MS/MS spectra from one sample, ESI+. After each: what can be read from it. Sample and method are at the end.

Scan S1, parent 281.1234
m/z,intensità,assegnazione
264.1225,0.058,
263.1391,0.077,
165.1026,0.062,
147.0920,0.074,
117.0548,1.000,C5H9O3+
103.0755,0.158,C5H11O2+
103.0391,0.200,C4H7O3+
Tentatively COC(=O)COCCOCCOCCOCC(=O)O or a related isomer (C11H20O8, [M+H]+). (p = 0.51). Retention 3.4 min.
Ranked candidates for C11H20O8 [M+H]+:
  COC(=O)COCCOCCOCCOCC(=O)O (27%)
  something else (73%)

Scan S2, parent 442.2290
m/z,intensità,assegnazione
442.2285,1.000,C18H36NO11+ precursor
425.1562,0.059,
407.1357,0.139,
407.0951,0.062,
396.2237,0.487,C17H34NO9+
389.1239,0.114,
361.1293,0.080,
361.0921,0.054,
343.1183,0.073,
160.0971,0.082,C7H14NO3+
146.0815,0.062,C6H12NO3+
103.0391,0.151,C4H7O3+
102.0551,0.643,C4H8NO2+
100.0758,0.323,C5H10NO+
Tentative composition C18H36NO11+. Another ion of the same compound would help confirm this. (p = 0.58). Retention 3.1 min.

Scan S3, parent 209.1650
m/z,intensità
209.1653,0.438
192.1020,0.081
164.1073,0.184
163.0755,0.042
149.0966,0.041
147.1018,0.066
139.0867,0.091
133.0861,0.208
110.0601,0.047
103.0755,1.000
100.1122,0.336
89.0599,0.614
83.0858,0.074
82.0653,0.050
Ion formula C12H21N2O+; adduct and structure open. A better scan would help confirm this. Some main peaks are unassigned, so the spectrum may be mixed. Retention 2.8 min.

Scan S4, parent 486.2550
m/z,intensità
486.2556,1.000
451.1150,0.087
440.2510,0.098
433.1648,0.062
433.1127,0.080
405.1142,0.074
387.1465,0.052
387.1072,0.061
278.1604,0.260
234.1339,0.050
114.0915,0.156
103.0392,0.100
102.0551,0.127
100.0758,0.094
Tentative formulas, best first: C20H40NO12+, score 0.72. Assuming C20H40NO12+: fragments: 440.2510 C19H38NO10+, 278.1604 C12H24NO6+, 234.1339 C10H20NO5+, 114.0915 C6H12NO+, 103.0392 C4H7O3+, 102.0551 C4H8NO2+, 100.0758 C5H10NO+. Retention 3.3 min.

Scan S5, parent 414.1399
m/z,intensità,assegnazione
397.1551,0.289,
397.1151,0.629,
379.1410,0.834,
379.1029,1.000,C18H19O9+
361.1294,0.846,
361.0919,0.554,C18H17O8+
351.1087,0.480,C17H19O8+
343.1183,0.385,
333.1344,0.582,
333.0978,0.492,C17H17O7+
315.1234,0.562,
315.0869,0.350,C17H15O6+
287.1284,0.284,C17H19O4+
287.0922,0.362,C16H15O5+
Ion C18H24NO10+, likely [M+NH4]+ of C18H20O10; structure open. (p = 0.89). Retention 3.1 min.

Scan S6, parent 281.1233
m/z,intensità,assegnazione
264.1228,0.048,
117.0547,1.000,C5H9O3+
103.0755,0.166,C5H11O2+
103.0391,0.194,C4H7O3+
[M+H]+ of C11H20O8; best candidate, uncertain: COC(=O)COCCOCCOCCOCC(=O)O. (p = 0.51). Retention 3.6 min.
Ranked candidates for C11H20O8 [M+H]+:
  COC(=O)COCCOCCOCCOCC(=O)O (51%)
  something else (49%)

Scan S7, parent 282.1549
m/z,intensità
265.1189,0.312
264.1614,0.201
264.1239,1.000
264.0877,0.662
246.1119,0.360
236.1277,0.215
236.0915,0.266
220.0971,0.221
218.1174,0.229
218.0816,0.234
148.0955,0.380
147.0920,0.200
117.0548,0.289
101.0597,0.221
Ion formula C11H24NO7+; adduct and structure open. A better scan would help confirm this. Retention 2.9 min.

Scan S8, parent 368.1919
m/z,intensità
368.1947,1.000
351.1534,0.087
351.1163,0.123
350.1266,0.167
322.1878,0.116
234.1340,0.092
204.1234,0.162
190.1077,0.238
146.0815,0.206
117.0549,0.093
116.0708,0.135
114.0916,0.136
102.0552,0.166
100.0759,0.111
Small ions: 146.0815 C6H12NO3+, 117.0549 C5H9O3+, 116.0708 C5H10NO2+, 114.0916 C6H12NO+, 102.0552 C4H8NO2+, 100.0759 C5H10NO+. Retention 2.8 min.

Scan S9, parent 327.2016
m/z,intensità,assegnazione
327.1978,0.192,
310.1283,0.102,
309.1437,0.070,
292.1204,0.045,
177.1125,0.102,C8H17O4+
133.0861,0.589,C6H13O3+
103.0392,0.042,C4H7O3+
89.0599,1.000,C4H9O2+
Tentatively heptaethylene glycol, OCCOCCOCCOCCOCCOCCOCCO or a related isomer (C14H30O8, [M+H]+). (p = 0.70). Retention 3.2 min.
Ranked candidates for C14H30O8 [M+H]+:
  heptaethylene glycol, OCCOCCOCCOCCOCCOCCOCCO (14%)
  something else (86%)

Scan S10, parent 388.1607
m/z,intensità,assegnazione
371.2279,0.254,
177.1123,0.187,C8H17O4+
133.0860,0.709,C6H13O3+
89.0598,1.000,C4H9O2+
87.0442,0.042,C4H7O2+
Ion C17H26NO9+, likely [M+NH4]+ of C17H22O9; structure open. (p = 0.87). Retention 3.5 min.

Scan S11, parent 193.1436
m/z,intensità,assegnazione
193.1417,0.218,C9H21O4+ precursor
148.0758,0.110,
147.0807,0.206,
135.0808,0.110,
133.1014,0.116,
133.0650,0.101,
120.0527,0.195,
119.0857,0.167,
119.0494,0.136,
117.0912,1.000,C6H13O2+
117.0548,0.166,
105.0701,0.255,C8H9+
91.0543,0.109,C7H7+
87.0443,0.431,C4H7O2+
Ion C9H21O4+, likely [M+H]+ of C9H20O4; structure open. (p = 0.88). Retention 3.4 min.

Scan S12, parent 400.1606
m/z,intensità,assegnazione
400.1555,0.304,
383.1359,0.544,
365.1250,1.000,
365.0863,0.468,
347.1502,0.246,
347.1134,0.786,C18H19O7+
347.0761,0.235,
337.1302,0.303,
337.0924,0.247,C16H17O8+
329.1025,0.344,C18H17O6+
319.1185,0.551,C17H19O6+
319.0817,0.310,C16H15O7+
301.1075,0.496,C17H17O5+
273.1126,0.319,C16H17O4+
Ion C18H26NO9+, likely [M+NH4]+ of C18H22O9; structure open. (p = 0.99). Retention 2.9 min.

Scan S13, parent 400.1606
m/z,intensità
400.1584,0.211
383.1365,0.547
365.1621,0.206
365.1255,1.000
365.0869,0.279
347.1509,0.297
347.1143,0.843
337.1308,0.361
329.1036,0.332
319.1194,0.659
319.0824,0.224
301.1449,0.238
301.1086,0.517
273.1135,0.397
Ion C18H26NO9+, likely [M+NH4]+ of C18H22O9; structure open. Retention 3.2 min.

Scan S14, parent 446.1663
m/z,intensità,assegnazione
411.1266,1.000,
393.1565,0.499,
393.1181,0.997,C19H21O9+
383.1364,0.399,
375.1454,0.469,
375.1069,0.532,C19H19O8+
365.1234,0.924,C18H21O8+
347.1498,0.363,
347.1129,0.754,C18H19O7+
333.0970,0.312,C17H17O7+
329.1391,0.347,
329.1021,0.380,C18H17O6+
319.1183,0.487,C17H19O6+
301.1074,0.404,C17H17O5+
Ion C19H28NO11+, likely [M+NH4]+ of C19H24O11; structure open. (p = 0.90). Retention 3.6 min.

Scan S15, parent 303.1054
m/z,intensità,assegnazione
303.1053,1.000,C11H20NaO8+ precursor
286.1373,0.012,
285.1227,0.023,
268.1245,0.012,
245.0999,0.139,C9H18NaO6+
165.0912,0.009,C10H13O2+
151.0754,0.009,C9H11O2+
147.0807,0.010,C10H11O+
135.0807,0.009,C9H11O+
125.0599,0.010,C7H9O2+
123.0806,0.011,C8H11O+
109.0649,0.013,C7H9O+
107.0856,0.011,C8H11+
95.0493,0.012,C6H7O+
Tentative composition C11H20NaO8+. (p = 0.75). Retention 3.5 min.

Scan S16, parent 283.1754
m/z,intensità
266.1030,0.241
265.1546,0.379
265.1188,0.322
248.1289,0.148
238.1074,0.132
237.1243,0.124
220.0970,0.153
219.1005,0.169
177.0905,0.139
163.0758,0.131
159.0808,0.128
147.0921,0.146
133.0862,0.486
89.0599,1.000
Small ions: 147.0921 C9H11N2+, 133.0862 C6H13O3+, 89.0599 C4H9O2+. Retention 3.1 min.

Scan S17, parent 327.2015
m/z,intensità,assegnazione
327.1988,0.325,C14H31O8+ precursor
310.1288,0.333,
309.1445,0.183,
309.1075,0.113,
292.1200,0.119,
291.1284,0.080,
264.1241,0.092,
217.0863,0.066,
189.0910,0.065,
177.1128,0.091,C8H17O4+
133.0861,0.569,C6H13O3+
109.0652,0.062,C7H9O+
103.0391,0.186,C4H7O3+
89.0599,1.000,C4H9O2+
Tentatively heptaethylene glycol, OCCOCCOCCOCCOCCOCCOCCO or a related isomer (C14H30O8, [M+H]+). (p = 0.67). Retention 3.1 min.
Ranked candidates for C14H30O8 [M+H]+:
  heptaethylene glycol, OCCOCCOCCOCCOCCOCCOCCO (13%)
  something else (87%)

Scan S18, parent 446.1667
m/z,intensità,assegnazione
411.1303,0.937,C19H23O10+
393.1579,0.271,
393.1195,1.000,C19H21O9+
383.1373,0.333,
375.1466,0.290,
375.1086,0.485,C19H19O8+
365.1251,0.800,
351.1096,0.243,
347.1142,0.765,
329.1033,0.365,C18H17O6+
319.1191,0.360,C17H19O6+
301.1085,0.382,C17H17O5+
273.1137,0.236,
259.0968,0.252,
Ion C19H28NO11+, likely [M+NH4]+ of C19H24O11; structure open. (p = 0.90). Retention 3.2 min.

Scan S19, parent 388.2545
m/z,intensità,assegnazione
371.2281,0.252,C16H35O9+
353.1233,0.047,
177.1124,0.184,C8H17O4+ from *CCOCCOCCOCCO
133.0860,0.698,C6H13O3+ from *CCOCCOCCO
89.0599,1.000,C4H9O2+ from *CCOCCO
87.0443,0.046,C4H7O2+
[M+NH4]+ of C16H34O9, probably Octaethylene glycol, OCCOCCOCCOCCOCCOCCOCCOCCO. (p = 0.89). Retention 3.5 min.
Ranked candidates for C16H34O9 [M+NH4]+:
  Octaethylene glycol, OCCOCCOCCOCCOCCOCCOCCOCCO (89%)
  something else (11%)

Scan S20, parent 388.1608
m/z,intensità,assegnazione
371.1356,0.349,
353.1249,1.000,
353.0872,0.418,
341.8813,0.259,
335.1509,0.311,
335.1140,0.925,C17H19O7+
325.1298,0.382,
317.1034,0.417,C17H17O6+
307.1190,0.700,C16H19O6+
307.0827,0.272,C15H15O7+
289.1084,0.638,C16H17O5+
261.1134,0.357,C15H17O4+
133.0861,0.451,C6H13O3+
89.0599,0.620,C4H9O2+
Ion C17H26NO9+, likely [M+NH4]+ of C17H22O9; structure open. (p = 0.96). Retention 3.3 min.

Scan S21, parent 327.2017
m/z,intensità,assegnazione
327.1997,0.158,C14H31O8+ precursor
310.1280,0.085,
309.1418,0.055,
292.1195,0.050,
177.1123,0.090,C8H17O4+
133.0861,0.555,C6H13O3+
89.0599,1.000,C4H9O2+
Tentatively heptaethylene glycol, OCCOCCOCCOCCOCCOCCOCCO or a related isomer (C14H30O8, [M+H]+). (p = 0.70). Retention 3.3 min.
Ranked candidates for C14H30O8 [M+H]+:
  heptaethylene glycol, OCCOCCOCCOCCOCCOCCOCCO (14%)
  something else (86%)

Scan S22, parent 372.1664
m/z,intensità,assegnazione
355.1624,0.043,
309.1552,0.075,
279.1442,0.149,C12H23O7+
235.1179,0.071,C10H19O6+
207.1229,0.043,C9H19O5+
191.0915,0.069,C8H15O5+
147.0653,0.151,C6H11O4+
133.0860,0.062,C6H13O3+
103.0753,0.100,C5H11O2+
103.0391,1.000,C4H7O3+
89.0598,0.069,C4H9O2+
87.0442,0.108,C4H7O2+
Ion C17H26NO8+, likely [M+NH4]+ of C17H22O8; structure open. A better scan would help confirm this. (p = 0.79). Retention 3.4 min.

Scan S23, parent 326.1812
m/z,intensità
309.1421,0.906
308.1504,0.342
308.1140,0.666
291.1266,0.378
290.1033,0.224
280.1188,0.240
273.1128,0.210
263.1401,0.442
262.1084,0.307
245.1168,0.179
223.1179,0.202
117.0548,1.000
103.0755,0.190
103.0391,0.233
Ion formula C13H28NO8+; adduct and structure open. A better scan would help confirm this. Retention 3.6 min.

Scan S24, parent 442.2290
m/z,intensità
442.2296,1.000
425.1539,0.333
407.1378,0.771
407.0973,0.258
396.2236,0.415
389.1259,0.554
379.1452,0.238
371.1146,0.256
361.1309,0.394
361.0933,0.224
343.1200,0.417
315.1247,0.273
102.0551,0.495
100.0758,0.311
Tentative composition C18H36NO11+. Another ion of the same compound would help confirm this. Some main peaks are unassigned, so the spectrum may be mixed. Retention 3.2 min.

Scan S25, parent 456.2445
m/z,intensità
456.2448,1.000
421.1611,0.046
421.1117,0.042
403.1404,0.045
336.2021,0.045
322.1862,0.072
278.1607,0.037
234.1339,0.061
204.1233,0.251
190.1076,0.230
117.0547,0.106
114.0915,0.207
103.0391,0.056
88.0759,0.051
Tentative formulas, best first: C19H38NO11+, score 0.85. Assuming C19H38NO11+: assigned ions: 336.2021 C15H30NO7+, 322.1862 C14H28NO7+, 278.1607 C12H24NO6+, 234.1339 C10H20NO5+, 204.1233 C9H18NO4+, 190.1076 C8H16NO4+, 117.0547 C5H9O3+, 103.0391 C4H7O3+. Retention 3.5 min.

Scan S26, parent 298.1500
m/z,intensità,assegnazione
281.1235,0.041,C11H21O8+
235.1178,0.042,C10H19O6+
223.1178,0.082,C9H19O6+
161.0810,0.052,C7H13O4+
117.0547,1.000,C5H9O3+
103.0754,0.196,C5H11O2+
103.0391,0.167,C4H7O3+
[M+NH4]+ of C11H20O8; best candidate, uncertain: COC(=O)COCCOCCOCCOCC(=O)O. (p = 0.57). Retention 3.5 min.
Ranked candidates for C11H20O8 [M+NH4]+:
  COC(=O)COCCOCCOCCOCC(=O)O (57%)
  something else (43%)

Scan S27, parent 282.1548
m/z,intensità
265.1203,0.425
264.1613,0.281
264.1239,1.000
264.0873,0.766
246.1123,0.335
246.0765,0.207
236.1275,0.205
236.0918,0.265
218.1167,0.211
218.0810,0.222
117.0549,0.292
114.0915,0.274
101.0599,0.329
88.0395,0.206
Ion formula C11H24NO7+; adduct and structure open. A better scan would help confirm this. Retention 2.8 min.

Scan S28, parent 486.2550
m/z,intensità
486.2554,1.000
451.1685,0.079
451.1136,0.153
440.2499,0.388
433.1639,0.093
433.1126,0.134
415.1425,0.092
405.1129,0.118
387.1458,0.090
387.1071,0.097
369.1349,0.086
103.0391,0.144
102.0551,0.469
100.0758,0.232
Tentative composition C20H40NO12+. Another ion of the same compound would help confirm this. Retention 3.4 min.

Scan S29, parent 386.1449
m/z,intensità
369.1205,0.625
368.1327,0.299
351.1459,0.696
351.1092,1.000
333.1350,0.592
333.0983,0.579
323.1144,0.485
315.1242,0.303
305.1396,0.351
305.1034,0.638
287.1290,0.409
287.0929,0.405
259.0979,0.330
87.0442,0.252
Ion C17H24NO9+, likely [M+NH4]+ of C17H20O9; structure open. Retention 3.2 min.

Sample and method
Source given for the study: environmental samples
Instrument: Q Exactive
Study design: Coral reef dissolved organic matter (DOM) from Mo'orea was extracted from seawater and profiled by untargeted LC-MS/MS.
Setting: coral reef, Mo'orea
Method: Q Exactive LC-MS/MS, PPL extract
Material: seawater DOM (PPL extract)
Dataset: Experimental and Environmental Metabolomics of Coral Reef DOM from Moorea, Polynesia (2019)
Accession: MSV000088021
